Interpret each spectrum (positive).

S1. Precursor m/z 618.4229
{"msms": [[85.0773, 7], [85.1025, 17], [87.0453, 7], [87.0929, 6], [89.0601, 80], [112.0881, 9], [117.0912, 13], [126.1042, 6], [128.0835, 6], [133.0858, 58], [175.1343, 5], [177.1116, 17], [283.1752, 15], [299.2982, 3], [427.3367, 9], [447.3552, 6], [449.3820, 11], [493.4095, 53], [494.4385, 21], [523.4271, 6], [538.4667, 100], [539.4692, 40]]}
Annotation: Neutral losses: SO3 to 538.4667. By mass alone: 133.0858 C6H13O3+, 117.0912 C6H13O2+, 89.0601 C4H9O2+. Possible markers: 133.0858 (polyethylene glycol unit), 89.0601 (polyethylene glycol unit). Retention 6.3 min.

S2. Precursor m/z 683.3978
{"msms": [[85.1024, 2], [87.0446, 3], [89.0601, 3], [101.0612, 1], [110.0726, 1], [112.0871, 3], [117.0923, 3], [133.0875, 2], [471.3738, 2], [472.3682, 2], [473.3814, 1], [516.4044, 1], [559.3373, 1], [559.4173, 29, "C29H60NaO8+"], [560.4221, 5], [587.4818, 2], [603.3489, 3], [603.4434, 100, "C31H64NaO9+"], [604.3522, 1], [604.4465, 42], [605.4495, 6]]}
Annotation: Ion C31H64NaO12S+, likely [M+Na]+ of C31H64O12S; structure open. Retention 6.4 min.
Possible structures for C31H64O12S [M+Na]+ (probability): CCCCCCCCCCCCCCCOCCOCCOCCOCCOCCOCCOCCOCCOS(=O)(=O)O (in silico): 0.21 | not listed: 0.79

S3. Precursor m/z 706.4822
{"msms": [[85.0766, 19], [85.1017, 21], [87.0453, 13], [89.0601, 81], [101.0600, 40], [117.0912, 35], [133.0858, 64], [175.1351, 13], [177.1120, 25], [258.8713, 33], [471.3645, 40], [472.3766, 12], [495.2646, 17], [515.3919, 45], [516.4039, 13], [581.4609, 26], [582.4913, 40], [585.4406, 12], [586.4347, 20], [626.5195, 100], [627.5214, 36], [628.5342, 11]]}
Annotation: By mass alone: 133.0858 C6H13O3+, 117.0912 C6H13O2+, 101.0600 C5H9O2+, 89.0601 C4H9O2+, 85.1017 C6H13+, 85.0766 C4H9N2+. Possible markers: 133.0858 (polyethylene glycol unit), 89.0601 (polyethylene glycol unit). Retention 6.4 min.

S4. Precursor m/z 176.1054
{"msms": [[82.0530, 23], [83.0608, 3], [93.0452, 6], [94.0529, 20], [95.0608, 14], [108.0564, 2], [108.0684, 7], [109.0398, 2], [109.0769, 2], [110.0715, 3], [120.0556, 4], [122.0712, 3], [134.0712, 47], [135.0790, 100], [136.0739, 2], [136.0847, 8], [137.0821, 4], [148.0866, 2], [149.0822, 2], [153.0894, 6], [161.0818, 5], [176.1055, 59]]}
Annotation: By mass alone: 134.0712 C7H8N3+. Retention 6.4 min.

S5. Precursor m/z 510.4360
{"msms": [[83.0859, 4], [85.1016, 17, "C6H13+"], [87.0444, 6, "C4H7O2+"], [89.0601, 100], [90.0634, 5], [97.1015, 6, "C7H13+"], [99.1172, 3], [107.0706, 2], [111.1170, 3], [117.0909, 3], [133.0858, 53], [134.0891, 4], [177.1118, 18], [195.1224, 2], [239.1484, 3], [283.1746, 16, "C12H27O7+"], [284.1777, 2], [299.2936, 6], [343.3214, 2], [447.3470, 3], [493.4088, 18, "C27H57O7+"], [494.4127, 7]]}
Annotation: Tentatively CCCCCCCCCCCCCCCOCCOCCOCCOCCOCCOCCO or a related isomer (C27H56O7, [M+NH4]+). Retention 6.4 min.
Possible structures for C27H56O7 [M+NH4]+ (probability): CCCCCCCCCCCCCCCOCCOCCOCCOCCOCCOCCO: 0.51 | not listed: 0.49

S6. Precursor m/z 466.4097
{"msms": [[83.0860, 4], [85.1017, 17, "C6H13+"], [87.0445, 11, "C4H7O2+"], [88.0484, 1], [89.0601, 100], [90.0634, 5], [97.1015, 5, "C7H13+"], [99.1177, 1], [107.0706, 3], [111.1169, 3], [117.0924, 2], [133.0859, 57], [134.0892, 4], [151.0966, 5, "C6H15O4+"], [177.1120, 12], [195.1228, 4], [239.1487, 23, "C10H23O6+"], [240.1558, 3], [299.2941, 4], [447.3467, 4], [449.3830, 24, "C25H53O6+"], [450.3861, 9]]}
Annotation: Tentatively CCCCCCCCCCCCCCCOCCOCCOCCOCCOCCO or a related isomer (C25H52O6, [M+NH4]+). Retention 6.4 min.
Possible structures for C25H52O6 [M+NH4]+ (probability): CCCCCCCCCCCCCCCOCCOCCOCCOCCOCCO: 0.54 | not listed: 0.46

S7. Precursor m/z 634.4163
{"msms": [[83.0860, 4, "C6H11+"], [85.1016, 20, "C6H13+"], [87.0444, 5, "C4H7O2+"], [89.0601, 100, "C4H9O2+"], [90.0634, 4], [97.1015, 6, "C7H13+"], [111.1170, 3], [117.0911, 9, "C6H13O2+"], [133.0858, 62, "C6H13O3+"], [134.0892, 4], [177.1119, 20, "C8H17O4+"], [221.1381, 4, "C10H21O5+"], [239.1486, 3], [283.1747, 3], [299.2941, 6, "C19H39O2+"], [327.2008, 13, "C14H31O8+"], [343.3203, 5, "C21H43O3+"], [447.3457, 3], [537.4352, 39, "C29H61O8+"], [538.4385, 15], [554.4622, 14], [555.4656, 6]]}
Annotation: Ion C29H64NO11S+, likely [M+NH4]+ of C29H60O11S; structure open. Retention 6.4 min.
Possible structures for C29H60O11S [M+NH4]+ (probability): CCCCCCCCCCCCCCCOCCOCCOCCOCCOCCOCCOCCOS(=O)(=O)O (in silico): 0.15 | not listed: 0.85

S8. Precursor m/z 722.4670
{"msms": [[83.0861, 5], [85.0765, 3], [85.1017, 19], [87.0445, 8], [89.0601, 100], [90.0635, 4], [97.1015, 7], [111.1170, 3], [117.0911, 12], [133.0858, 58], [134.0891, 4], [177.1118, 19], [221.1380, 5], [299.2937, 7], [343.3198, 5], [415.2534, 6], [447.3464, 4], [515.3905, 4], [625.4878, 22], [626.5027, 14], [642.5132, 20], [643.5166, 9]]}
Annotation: Neutral losses: SO3 to 642.5132. By mass alone: 133.0858 C6H13O3+, 117.0911 C6H13O2+, 97.1015 C7H13+, 89.0601 C4H9O2+, 87.0445 C4H7O2+, 85.1017 C6H13+. Possible markers: 133.0858 (polyethylene glycol unit), 89.0601 (polyethylene glycol unit). Retention 6.4 min.

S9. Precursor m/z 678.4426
{"msms": [[83.0860, 4, "C6H11+"], [85.1016, 18, "C6H13+"], [87.0445, 6, "C4H7O2+"], [89.0601, 100, "C4H9O2+"], [90.0634, 4], [97.1015, 5, "C7H13+"], [111.1170, 3], [117.0911, 9, "C6H13O2+"], [133.0858, 59, "C6H13O3+"], [134.0892, 4], [177.1119, 20, "C8H17O4+"], [221.1380, 5, "C10H21O5+"], [283.1743, 3], [299.2936, 7, "C19H39O2+"], [343.3196, 5, "C21H43O3+"], [371.2265, 9], [447.3452, 3], [515.3910, 3], [581.4614, 30, "C31H65O9+"], [582.4651, 13], [598.4876, 17], [599.4914, 8]]}
Annotation: Ion C31H68NO12S+, likely [M+NH4]+ of C31H64O12S; structure open. Retention 6.4 min.
Possible structures for C31H64O12S [M+NH4]+ (probability): CCCCCCCCCCCCCCCOCCOCCOCCOCCOCCOCCOCCOCCOS(=O)(=O)O (in silico): 0.17 | not listed: 0.83

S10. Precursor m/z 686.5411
{"msms": [[83.0859, 7, "C6H11+"], [85.1016, 22, "C6H13+"], [87.0445, 13, "C4H7O2+"], [89.0601, 100, "C4H9O2+"], [90.0644, 4], [97.1026, 7], [101.0602, 5, "C5H9O2+"], [115.0767, 3], [117.0912, 15, "C6H13O2+"], [131.0706, 5, "C6H11O3+"], [133.0859, 62, "C6H13O3+"], [177.1119, 19, "C8H17O4+"], [185.0830, 4], [221.1384, 5, "C10H21O5+"], [299.2934, 5, "C19H39O2+"], [341.2749, 3], [367.2901, 4], [447.3550, 5], [523.4816, 4], [561.4335, 3], [604.4461, 5], [669.5146, 5, "C35H73O11+"]]}
Annotation: Tentatively CCCCCCCCCCCCCCCOCCOCCOCCOCCOCCOCCOCCOCCOCCOCCO or a related isomer (C35H72O11, [M+NH4]+). Retention 6.4 min.
Possible structures for C35H72O11 [M+NH4]+ (probability): CCCCCCCCCCCCCCCOCCOCCOCCOCCOCCOCCOCCOCCOCCOCCO: 0.61 | not listed: 0.39

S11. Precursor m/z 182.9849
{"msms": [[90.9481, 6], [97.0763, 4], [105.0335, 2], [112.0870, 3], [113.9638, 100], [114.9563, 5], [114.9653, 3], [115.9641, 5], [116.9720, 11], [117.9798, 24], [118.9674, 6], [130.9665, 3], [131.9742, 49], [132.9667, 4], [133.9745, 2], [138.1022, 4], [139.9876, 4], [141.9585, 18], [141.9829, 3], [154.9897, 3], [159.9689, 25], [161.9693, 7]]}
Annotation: Likely inorganic or metal-containing ion. Retention 6.4 min.

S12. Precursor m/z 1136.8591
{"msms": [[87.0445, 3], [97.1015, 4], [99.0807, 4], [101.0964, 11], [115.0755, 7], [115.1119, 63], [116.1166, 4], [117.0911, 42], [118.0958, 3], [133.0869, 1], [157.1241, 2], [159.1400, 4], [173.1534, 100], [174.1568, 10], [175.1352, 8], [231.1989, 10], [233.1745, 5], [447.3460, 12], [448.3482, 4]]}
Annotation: By mass alone: 117.0911 C6H13O2+, 115.1119 C7H15O+, 115.0755 C6H11O2+, 101.0964 C6H13O+. Retention 6.4 min.

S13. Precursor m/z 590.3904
{"msms": [[83.0860, 4], [85.1016, 18, "C6H13+"], [87.0444, 3], [89.0601, 100, "C4H9O2+"], [90.0633, 4], [97.1015, 5, "C7H13+"], [111.1169, 3], [117.0911, 6, "C6H13O2+"], [133.0858, 56, "C6H13O3+"], [134.0890, 4], [177.1118, 19, "C8H17O4+"], [195.1221, 3], [221.1374, 3], [283.1744, 20, "C12H27O7+"], [284.1777, 3], [299.2938, 8, "C19H39O2+"], [343.3192, 3], [447.3455, 3], [493.4088, 56, "C27H57O7+"], [494.4120, 20], [510.4358, 7], [511.4380, 3]]}
Annotation: Ion formula probably C27H60NO10S+. Retention 6.3 min.
Possible structures for C27H56O10S [M+NH4]+ (probability): CCCCCCCCCCCCCCCOCCOCCOCCOCCOCCOCCOS(=O)(=O)O: 0.49 | not listed: 0.51

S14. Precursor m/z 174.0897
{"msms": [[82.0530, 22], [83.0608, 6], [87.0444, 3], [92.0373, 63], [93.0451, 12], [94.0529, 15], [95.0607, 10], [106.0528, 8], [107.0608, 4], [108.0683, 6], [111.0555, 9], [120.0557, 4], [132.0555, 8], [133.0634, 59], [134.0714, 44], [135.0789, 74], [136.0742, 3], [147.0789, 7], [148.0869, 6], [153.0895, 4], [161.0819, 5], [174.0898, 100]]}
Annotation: By mass alone: 134.0714 C7H8N3+, 132.0555 C7H6N3+, 120.0557 C6H6N3+, 107.0608 C6H7N2+, 95.0607 C5H7N2+, 83.0608 C4H7N2+. Retention 6.4 min.

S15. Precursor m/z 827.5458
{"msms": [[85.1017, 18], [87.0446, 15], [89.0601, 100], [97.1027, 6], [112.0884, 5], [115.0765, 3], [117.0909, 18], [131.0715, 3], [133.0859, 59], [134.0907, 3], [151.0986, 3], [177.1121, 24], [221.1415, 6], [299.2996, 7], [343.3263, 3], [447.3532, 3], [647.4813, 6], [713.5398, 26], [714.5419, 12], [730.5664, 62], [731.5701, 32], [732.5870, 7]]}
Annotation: By mass alone: 133.0859 C6H13O3+, 117.0909 C6H13O2+, 89.0601 C4H9O2+, 87.0446 C4H7O2+, 85.1017 C6H13+. Possible markers: 133.0859 (polyethylene glycol unit), 89.0601 (polyethylene glycol unit). Retention 6.4 min.

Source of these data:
Instrument: Orbitrap (Q-Exactive)
Study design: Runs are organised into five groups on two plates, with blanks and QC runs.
Sample metadata: run type: blank
